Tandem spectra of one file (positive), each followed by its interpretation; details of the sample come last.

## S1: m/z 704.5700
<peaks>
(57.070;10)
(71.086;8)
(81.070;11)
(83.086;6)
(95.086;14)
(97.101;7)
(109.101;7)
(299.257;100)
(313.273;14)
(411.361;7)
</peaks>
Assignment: Fragments with one fitting formula: 109.101 C8H13+, 97.101 C7H13+, 95.086 C7H11+, 83.086 C6H11+, 81.070 C6H9+, 71.086 C5H11+, 57.070 C4H9+. Ranked ion formulas (unconfirmed): C39H78NO9+ (score 0.19, explains 92%). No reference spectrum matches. Retention time: 7.2 min.

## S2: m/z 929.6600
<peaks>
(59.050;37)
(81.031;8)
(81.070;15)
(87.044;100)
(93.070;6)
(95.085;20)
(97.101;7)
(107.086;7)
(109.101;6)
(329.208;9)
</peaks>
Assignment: Fragments with one fitting formula: 109.101 C8H13+, 107.086 C8H11+, 97.101 C7H13+, 95.085 C7H11+, 93.070 C7H9+, 87.044 C4H7O2+, 81.070 C6H9+, 59.050 C3H7O+. No confident formula. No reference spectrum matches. Retention time: 7.4 min.

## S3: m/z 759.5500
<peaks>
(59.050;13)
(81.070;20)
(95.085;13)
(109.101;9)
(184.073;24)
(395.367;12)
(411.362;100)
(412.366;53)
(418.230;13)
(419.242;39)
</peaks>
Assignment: Fragments with one fitting formula: 109.101 C8H13+, 95.085 C7H11+, 81.070 C6H9+, 59.050 C3H7O+. No confident formula. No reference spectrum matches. Retention time: 7.4 min.

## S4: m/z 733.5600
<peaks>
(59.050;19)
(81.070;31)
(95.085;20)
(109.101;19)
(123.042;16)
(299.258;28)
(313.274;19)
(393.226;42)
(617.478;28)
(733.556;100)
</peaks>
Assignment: Fragments with one fitting formula: 109.101 C8H13+, 95.085 C7H11+, 81.070 C6H9+, 59.050 C3H7O+. No confident formula. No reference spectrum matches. Retention time: 7.3 min.

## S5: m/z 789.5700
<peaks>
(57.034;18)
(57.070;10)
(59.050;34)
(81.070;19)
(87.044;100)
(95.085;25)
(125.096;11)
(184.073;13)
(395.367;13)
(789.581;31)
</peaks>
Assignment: Fragments with one fitting formula: 95.085 C7H11+, 87.044 C4H7O2+, 81.070 C6H9+, 59.050 C3H7O+, 57.070 C4H9+, 57.034 C3H5O+. No confident formula. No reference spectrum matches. Retention time: 7.2 min.

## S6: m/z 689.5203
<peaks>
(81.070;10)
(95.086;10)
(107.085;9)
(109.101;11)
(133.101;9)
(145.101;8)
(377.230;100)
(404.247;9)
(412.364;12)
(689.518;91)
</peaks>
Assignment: Fragments with one fitting formula: 145.101 C11H13+, 109.101 C8H13+, 107.085 C8H11+, 95.086 C7H11+, 81.070 C6H9+. No confident formula. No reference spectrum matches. Retention time: 7.2 min.

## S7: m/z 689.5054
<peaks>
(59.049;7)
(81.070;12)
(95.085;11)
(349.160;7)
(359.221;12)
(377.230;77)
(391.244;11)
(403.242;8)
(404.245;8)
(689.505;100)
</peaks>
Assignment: Fragments with one fitting formula: 95.085 C7H11+, 81.070 C6H9+, 59.049 C3H7O+. No confident formula. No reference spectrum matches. Retention time: 7.3 min.

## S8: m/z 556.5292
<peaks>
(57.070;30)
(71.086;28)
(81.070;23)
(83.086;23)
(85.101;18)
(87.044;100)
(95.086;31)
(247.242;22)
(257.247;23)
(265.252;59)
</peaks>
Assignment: [M+NH4]+ of C34H66O4; a weak lead is hexadecanoyl 6-hydroxyoctadecanoate, CCCCCCCCCCCCCCCC(=O)OC(=O)CCCCC(O)CCCCCCCCCCCC or something close to it. Likely class: Fatty Acyls. Confidence 0.50. Retention time: 7.5 min.
Peaks: 265.252 C18H33O+; 257.247 C16H33O2+; 247.242 C18H31+; 95.086 C7H11+; 87.044 C4H7O2+; 85.101 C6H13+; 83.086 C6H11+; 81.070 C6H9+; 71.086 C5H11+; 57.070 C4H9+

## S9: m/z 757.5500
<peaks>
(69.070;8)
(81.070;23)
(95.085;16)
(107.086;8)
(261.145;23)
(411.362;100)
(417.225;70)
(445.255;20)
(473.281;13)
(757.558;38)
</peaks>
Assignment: Tentative composition C41H78N2O8P+. Retention time: 7.4 min.
Peaks: 757.558 precursor; 411.362 C29H47O+; 261.145 C11H21N2O5+; 107.086 C8H11+; 95.085 C7H11+; 81.070 C6H9+; 69.070 C5H9+

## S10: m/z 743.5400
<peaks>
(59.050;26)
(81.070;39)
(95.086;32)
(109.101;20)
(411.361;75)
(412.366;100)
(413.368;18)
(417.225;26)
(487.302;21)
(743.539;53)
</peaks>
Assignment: Fragments with one fitting formula: 109.101 C8H13+, 95.086 C7H11+, 81.070 C6H9+, 59.050 C3H7O+. Ranked ion formulas (unconfirmed): C43H76NaO8+ (score 0.10, explains 95%). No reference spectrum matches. Retention time: 7.3 min.

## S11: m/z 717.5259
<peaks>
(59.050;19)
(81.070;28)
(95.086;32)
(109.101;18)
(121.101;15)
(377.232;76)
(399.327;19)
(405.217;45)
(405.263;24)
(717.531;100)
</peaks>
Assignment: Tentative composition C41H74NaO8+. Confidence 0.51. Retention time: 7.4 min.
Peaks: 717.531 precursor; 399.327 C27H43O2+; 109.101 C8H13+; 95.086 C7H11+; 81.070 C6H9+; 59.050 C3H7O+

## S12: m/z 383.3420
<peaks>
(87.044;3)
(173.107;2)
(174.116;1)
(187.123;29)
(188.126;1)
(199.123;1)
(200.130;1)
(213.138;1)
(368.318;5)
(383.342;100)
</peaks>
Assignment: Tentative composition C26H43N2+. Confidence 0.82. Retention time: 7.5 min.
Peaks: 383.342 precursor; 368.318 C25H40N2+•; 199.123 C13H15N2+; 187.123 C12H15N2+; 173.107 C11H13N2+

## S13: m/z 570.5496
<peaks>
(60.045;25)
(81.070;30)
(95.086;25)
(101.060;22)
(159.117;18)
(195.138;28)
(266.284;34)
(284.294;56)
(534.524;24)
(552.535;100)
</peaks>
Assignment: Fragments with one fitting formula: 159.117 C12H15+, 95.086 C7H11+, 81.070 C6H9+, 60.045 C2H6NO+. No confident formula. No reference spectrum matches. Retention time: 7.5 min.

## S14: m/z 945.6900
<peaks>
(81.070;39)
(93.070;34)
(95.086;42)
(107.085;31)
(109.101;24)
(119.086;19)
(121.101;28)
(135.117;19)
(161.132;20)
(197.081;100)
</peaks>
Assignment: Fragments with one fitting formula: 161.132 C12H17+, 119.086 C9H11+, 109.101 C8H13+, 107.085 C8H11+, 95.086 C7H11+, 93.070 C7H9+, 81.070 C6H9+. No confident formula. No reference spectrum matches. Retention time: 7.5 min.

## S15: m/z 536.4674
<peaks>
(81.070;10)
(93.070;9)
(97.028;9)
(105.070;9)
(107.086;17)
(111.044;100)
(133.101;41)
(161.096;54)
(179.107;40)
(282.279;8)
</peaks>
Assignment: C33H62NO4+; most likely C33H58O4 as [M+NH4]+. No structure assigned. Confidence 0.75. Retention time: 7.3 min.
Peaks: 282.279 C18H36NO+; 179.107 C11H15O2+; 161.096 C11H13O+; 111.044 C6H7O2+; 107.086 C8H11+; 105.070 C8H9+; 97.028 C5H5O2+; 93.070 C7H9+; 81.070 C6H9+

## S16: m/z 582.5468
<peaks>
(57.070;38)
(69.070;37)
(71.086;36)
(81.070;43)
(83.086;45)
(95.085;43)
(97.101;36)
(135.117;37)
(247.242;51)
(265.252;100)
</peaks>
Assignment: [M+NH4]+ of C36H68O4; a weak lead is 7-[(Z)-icos-11-enoyl]oxyhexadecanoic acid, CCCCCCCCC=CCCCCCCCCCC(=O)OC(CCCCCCCCC)CCCCCC(=O)O or something close to it. Likely class: Fatty Acyls. Confidence 0.51. Retention time: 7.4 min.
Peaks: 265.252 C18H33O+; 247.242 C18H31+; 97.101 C7H13+; 95.085 C7H11+; 83.086 C6H11+; 81.070 C6H9+; 71.086 C5H11+; 69.070 C5H9+; 57.070 C4H9+

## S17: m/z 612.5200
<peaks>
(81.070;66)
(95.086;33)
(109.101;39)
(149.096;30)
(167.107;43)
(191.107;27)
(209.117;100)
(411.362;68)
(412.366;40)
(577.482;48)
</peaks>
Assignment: Mass differences fit H2O + NH3 to 577.482. Ranked ion formulas (unconfirmed): C36H70NO6+ (score 0.61, explains 87%). The first would be C36H66O6 as [M+NH4]+. If C36H70NO6+: assigned ions: 577.482 C36H65O5+, 209.117 C12H17O3+, 191.107 C12H15O2+, 167.107 C10H15O2+, 109.101 C8H13+, 95.086 C7H11+, 81.070 C6H9+. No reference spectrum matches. Retention time: 7.5 min.

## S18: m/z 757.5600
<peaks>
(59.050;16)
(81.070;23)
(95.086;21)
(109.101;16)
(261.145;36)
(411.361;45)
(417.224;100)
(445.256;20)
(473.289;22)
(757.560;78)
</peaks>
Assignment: Fragments with one fitting formula: 109.101 C8H13+, 95.086 C7H11+, 81.070 C6H9+, 59.050 C3H7O+. No confident formula. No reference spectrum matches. Retention time: 7.6 min.

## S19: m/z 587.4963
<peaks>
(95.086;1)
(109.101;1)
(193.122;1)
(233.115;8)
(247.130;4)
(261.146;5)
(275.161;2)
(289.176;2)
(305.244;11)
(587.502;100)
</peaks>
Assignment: Tentative composition C36H68NaO4+. This scan alone may not settle the call. Confidence 0.71. Retention time: 7.4 min.
Peaks: 587.502 precursor; 305.244 C18H34NaO2+; 289.176 C16H26NaO3+; 275.161 C15H24NaO3+; 261.146 C14H22NaO3+; 247.130 C13H20NaO3+; 233.115 C12H18NaO3+; 193.122 C12H17O2+; 109.101 C8H13+; 95.086 C7H11+

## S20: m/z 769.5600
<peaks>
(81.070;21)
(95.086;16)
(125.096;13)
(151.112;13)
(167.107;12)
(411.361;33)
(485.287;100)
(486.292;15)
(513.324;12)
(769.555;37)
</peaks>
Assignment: Fragments with one fitting formula: 151.112 C10H15O+, 95.086 C7H11+, 81.070 C6H9+. No confident formula. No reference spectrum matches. Retention time: 7.4 min.

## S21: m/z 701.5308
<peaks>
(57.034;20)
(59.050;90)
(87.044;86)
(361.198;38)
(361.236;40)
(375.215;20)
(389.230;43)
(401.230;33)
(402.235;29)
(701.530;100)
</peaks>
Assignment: Fragments with one fitting formula: 87.044 C4H7O2+, 59.050 C3H7O+, 57.034 C3H5O+. No confident formula. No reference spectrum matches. Retention time: 7.4 min.

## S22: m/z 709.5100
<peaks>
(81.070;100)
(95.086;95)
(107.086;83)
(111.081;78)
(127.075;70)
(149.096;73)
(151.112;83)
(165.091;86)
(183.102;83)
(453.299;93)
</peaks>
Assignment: Tentative composition C39H75NaO7P+. This ion alone may not settle the call. Confidence 0.54. Retention time: 7.3 min.
Peaks: 453.299 C22H46O7P+; 183.102 C10H15O3+; 165.091 C10H13O2+; 151.112 C10H15O+; 127.075 C7H11O2+; 111.081 C7H11O+; 107.086 C8H11+; 95.086 C7H11+; 81.070 C6H9+

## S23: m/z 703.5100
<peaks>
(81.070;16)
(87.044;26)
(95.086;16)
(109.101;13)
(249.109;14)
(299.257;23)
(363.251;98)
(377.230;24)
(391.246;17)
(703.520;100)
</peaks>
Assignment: Fragments with one fitting formula: 109.101 C8H13+, 95.086 C7H11+, 87.044 C4H7O2+, 81.070 C6H9+. Ranked ion formulas (unconfirmed): C37H71N2O10+ (score 0.09, explains 93%). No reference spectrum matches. Retention time: 7.4 min.

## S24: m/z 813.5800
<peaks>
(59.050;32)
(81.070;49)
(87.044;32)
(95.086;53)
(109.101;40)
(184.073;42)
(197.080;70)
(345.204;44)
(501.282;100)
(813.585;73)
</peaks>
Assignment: Fragments with one fitting formula: 109.101 C8H13+, 95.086 C7H11+, 87.044 C4H7O2+, 81.070 C6H9+, 59.050 C3H7O+. No confident formula. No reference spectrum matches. Retention time: 7.4 min.

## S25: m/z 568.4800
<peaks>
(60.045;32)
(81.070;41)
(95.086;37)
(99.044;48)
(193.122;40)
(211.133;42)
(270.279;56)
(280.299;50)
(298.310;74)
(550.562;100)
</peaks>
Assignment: Fragments with one fitting formula: 95.086 C7H11+, 81.070 C6H9+, 60.045 C2H6NO+. No confident formula. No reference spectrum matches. Retention time: 7.3 min.

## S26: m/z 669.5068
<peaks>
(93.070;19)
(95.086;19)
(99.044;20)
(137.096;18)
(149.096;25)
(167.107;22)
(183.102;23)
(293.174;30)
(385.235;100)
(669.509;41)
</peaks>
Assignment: Fragments with one fitting formula: 95.086 C7H11+, 93.070 C7H9+. Ranked ion formulas (unconfirmed): C42H69O6+ (score 0.37, explains 100%). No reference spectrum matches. Retention time: 7.2 min.

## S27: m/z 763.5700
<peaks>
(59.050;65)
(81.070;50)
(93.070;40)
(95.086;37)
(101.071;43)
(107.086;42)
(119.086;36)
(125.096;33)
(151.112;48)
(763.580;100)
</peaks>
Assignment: Fragments with one fitting formula: 119.086 C9H11+, 107.086 C8H11+, 101.071 C4H9N2O+, 95.086 C7H11+, 93.070 C7H9+, 81.070 C6H9+, 59.050 C3H7O+. No confident formula. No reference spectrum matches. Retention time: 7.2 min.

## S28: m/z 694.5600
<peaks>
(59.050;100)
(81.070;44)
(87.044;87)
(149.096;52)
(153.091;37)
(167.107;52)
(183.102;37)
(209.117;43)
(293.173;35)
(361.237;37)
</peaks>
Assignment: Tentative composition C39H77NNaO7+. This ion alone may not settle the call. Confidence 0.58. Retention time: 7.2 min.
Peaks: 361.237 C22H33O4+; 209.117 C12H17O3+; 183.102 C10H15O3+; 167.107 C10H15O2+; 153.091 C9H13O2+; 87.044 C4H7O2+; 81.070 C6H9+; 59.050 C3H7O+

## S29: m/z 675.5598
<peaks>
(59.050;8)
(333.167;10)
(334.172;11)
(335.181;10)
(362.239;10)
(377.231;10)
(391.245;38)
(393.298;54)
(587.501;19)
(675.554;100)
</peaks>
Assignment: Fragments with one fitting formula: 59.050 C3H7O+. No confident formula. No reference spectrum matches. Retention time: 7.3 min.

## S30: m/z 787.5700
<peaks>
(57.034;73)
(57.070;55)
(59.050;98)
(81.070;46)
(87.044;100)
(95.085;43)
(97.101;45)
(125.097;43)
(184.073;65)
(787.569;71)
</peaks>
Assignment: Fragments with one fitting formula: 97.101 C7H13+, 95.085 C7H11+, 87.044 C4H7O2+, 81.070 C6H9+, 59.050 C3H7O+, 57.070 C4H9+, 57.034 C3H5O+. No confident formula. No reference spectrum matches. Retention time: 7.2 min.

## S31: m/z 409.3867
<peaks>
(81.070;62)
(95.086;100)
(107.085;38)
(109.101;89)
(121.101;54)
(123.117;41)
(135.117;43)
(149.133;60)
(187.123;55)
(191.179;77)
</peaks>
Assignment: Fragments with one fitting formula: 149.133 C11H17+, 123.117 C9H15+, 109.101 C8H13+, 107.085 C8H11+, 95.086 C7H11+, 81.070 C6H9+. No confident formula. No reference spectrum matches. Retention time: 7.5 min.

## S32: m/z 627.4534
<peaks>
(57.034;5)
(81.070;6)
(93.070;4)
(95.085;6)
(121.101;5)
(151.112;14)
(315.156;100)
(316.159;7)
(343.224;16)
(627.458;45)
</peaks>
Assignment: Fragments with one fitting formula: 95.085 C7H11+, 81.070 C6H9+. No confident formula. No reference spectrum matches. Retention time: 7.4 min.

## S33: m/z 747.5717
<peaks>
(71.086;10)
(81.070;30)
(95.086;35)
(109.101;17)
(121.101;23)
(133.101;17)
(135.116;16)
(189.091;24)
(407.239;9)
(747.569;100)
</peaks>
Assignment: Fragments with one fitting formula: 109.101 C8H13+, 95.086 C7H11+, 81.070 C6H9+, 71.086 C5H11+. Ranked ion formulas (unconfirmed): C52H75O3+ (score 0.17, explains 96%); C45H79O8+ (score 0.09, explains 100%); C40H79N2O10+ (score 0.09, explains 100%). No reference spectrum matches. Retention time: 7.4 min.

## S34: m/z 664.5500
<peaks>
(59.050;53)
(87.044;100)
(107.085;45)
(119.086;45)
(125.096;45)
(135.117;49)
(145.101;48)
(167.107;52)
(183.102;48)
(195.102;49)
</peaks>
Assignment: Tentative composition C40H74NO6+. This ion alone may not settle the call. Confidence 0.77. Retention time: 7.2 min.
Peaks: 195.102 C11H15O3+; 183.102 C10H15O3+; 167.107 C10H15O2+; 145.101 C11H13+; 119.086 C9H11+; 107.085 C8H11+; 87.044 C4H7O2+; 59.050 C3H7O+

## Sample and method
Organism: Homo sapiens
Mass spectrometer: Q Exactive
Material: feces
Method: C18 positive ESI, Q Exactive
Extract: ethanol-water (9:1)
Clinical group: healthy
Title: Amerindians UrbanizationGradient
MassIVE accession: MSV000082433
